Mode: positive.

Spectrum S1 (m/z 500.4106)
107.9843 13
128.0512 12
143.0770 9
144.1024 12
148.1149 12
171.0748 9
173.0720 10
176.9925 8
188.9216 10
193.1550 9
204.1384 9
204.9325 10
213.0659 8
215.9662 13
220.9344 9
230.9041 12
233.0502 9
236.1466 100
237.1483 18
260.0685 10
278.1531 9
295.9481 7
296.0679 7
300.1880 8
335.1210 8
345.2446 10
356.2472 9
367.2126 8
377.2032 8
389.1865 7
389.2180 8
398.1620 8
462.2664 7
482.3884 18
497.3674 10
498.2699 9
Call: Best ion formula, uncertain: C32H54NO3+. Another ion of the same compound would help confirm this. Much of the strong signal is not assigned to this ion. Observed at 6.6 min.

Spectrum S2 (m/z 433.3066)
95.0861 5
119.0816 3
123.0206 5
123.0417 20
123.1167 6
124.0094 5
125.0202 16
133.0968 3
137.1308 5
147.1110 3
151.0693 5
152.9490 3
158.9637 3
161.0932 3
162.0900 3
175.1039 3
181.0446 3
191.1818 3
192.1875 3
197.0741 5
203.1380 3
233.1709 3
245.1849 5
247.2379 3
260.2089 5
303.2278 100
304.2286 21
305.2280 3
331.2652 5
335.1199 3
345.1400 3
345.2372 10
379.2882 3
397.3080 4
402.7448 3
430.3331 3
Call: Best ion formula, uncertain: C25H41N2O4+. (p = 0.55). Observed at 7.5 min.
Peak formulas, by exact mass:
m/z 95.0861 C7H11+
m/z 123.1167 C9H15+
m/z 137.1308 C10H17+
m/z 151.0693 C4H11N2O4+
m/z 245.1849 C12H25N2O3+
m/z 331.2652 C22H35O2+

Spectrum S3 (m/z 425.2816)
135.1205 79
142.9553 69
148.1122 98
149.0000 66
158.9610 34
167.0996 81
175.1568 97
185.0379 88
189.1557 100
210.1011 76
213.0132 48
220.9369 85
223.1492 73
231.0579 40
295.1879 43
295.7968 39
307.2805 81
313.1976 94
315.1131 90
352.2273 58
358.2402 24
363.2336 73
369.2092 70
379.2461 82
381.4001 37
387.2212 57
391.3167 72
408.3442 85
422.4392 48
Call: Best ion formula, uncertain: C26H37N2O3+. Observed at 8.2 min.

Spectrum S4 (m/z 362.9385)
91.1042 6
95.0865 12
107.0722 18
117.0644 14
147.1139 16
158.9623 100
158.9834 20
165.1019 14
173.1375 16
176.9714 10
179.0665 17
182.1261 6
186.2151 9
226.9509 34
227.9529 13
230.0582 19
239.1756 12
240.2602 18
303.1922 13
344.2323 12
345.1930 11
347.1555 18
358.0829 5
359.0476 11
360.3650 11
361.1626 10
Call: Likely inorganic or metal-containing ion. This scan alone may not settle the call. (p = 0.75). Observed at 9.8 min.

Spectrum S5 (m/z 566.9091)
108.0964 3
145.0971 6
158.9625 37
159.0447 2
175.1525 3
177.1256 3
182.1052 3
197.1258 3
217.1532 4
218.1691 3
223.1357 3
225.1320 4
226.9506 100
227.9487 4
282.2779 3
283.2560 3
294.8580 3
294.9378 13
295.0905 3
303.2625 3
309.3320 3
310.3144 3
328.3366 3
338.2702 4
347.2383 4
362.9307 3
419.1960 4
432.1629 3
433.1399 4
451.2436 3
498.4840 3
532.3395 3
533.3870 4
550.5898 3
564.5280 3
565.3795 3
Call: Likely inorganic or metal-containing ion. This scan alone may not settle the call. (p = 0.65). Observed at 10.4 min.

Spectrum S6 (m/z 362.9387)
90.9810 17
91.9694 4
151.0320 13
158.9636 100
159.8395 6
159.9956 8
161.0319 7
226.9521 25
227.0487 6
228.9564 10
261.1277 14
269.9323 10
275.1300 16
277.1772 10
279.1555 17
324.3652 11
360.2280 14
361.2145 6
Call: Likely inorganic or metal-containing ion. This scan alone may not settle the call. (p = 0.73). Observed at 10.9 min.

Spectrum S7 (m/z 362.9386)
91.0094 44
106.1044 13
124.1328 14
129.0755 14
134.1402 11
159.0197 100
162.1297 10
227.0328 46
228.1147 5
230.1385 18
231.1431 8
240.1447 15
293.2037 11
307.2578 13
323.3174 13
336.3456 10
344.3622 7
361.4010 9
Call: Likely inorganic or metal-containing ion. This scan alone may not settle the call. (p = 0.69). Observed at 12.1 min.

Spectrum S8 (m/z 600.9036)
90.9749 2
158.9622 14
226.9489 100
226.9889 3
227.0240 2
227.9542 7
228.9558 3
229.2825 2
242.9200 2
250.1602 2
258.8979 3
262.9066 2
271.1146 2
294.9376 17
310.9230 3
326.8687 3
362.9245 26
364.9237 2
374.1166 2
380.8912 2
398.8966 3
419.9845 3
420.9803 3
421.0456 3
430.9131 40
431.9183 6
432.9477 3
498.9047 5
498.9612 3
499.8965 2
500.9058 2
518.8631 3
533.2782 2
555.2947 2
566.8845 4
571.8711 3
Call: Likely inorganic or metal-containing ion. (p = 0.80). Observed at 13.2 min.

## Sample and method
Organism listed for the study: Scleractinia
Mass spectrometer: maXis
Preparation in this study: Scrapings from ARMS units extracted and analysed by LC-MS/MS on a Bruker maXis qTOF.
This injection: method: maXis qTOF LC-MS; material: ARMS unit scrapings; setting: coral reef with pH gradient, Papua New Guinea
Dataset: Papua New Guinea pH gradient ARMS
Keywords: marine, coral, ARMS
MassIVE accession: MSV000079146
